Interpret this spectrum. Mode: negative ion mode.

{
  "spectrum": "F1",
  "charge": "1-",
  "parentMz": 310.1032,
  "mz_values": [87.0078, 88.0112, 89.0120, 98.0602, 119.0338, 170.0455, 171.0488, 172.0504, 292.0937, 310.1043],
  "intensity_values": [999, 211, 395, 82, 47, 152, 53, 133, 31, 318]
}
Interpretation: Formula candidates: C13H16N3O6-, score 0.20. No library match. Observed at 626 s.

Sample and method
Organism: Homo sapiens
Instrument: Thermo Q Exactive HF hybrid Orbitrap
Clinical group: peanut allergic
Time: infancy
Material: feces
Run details: allergic infant: Allergic infant; chromatography: HILIC; SeQuant ZIC-pHILIC (150 x 2.1 mm,5um)
Project: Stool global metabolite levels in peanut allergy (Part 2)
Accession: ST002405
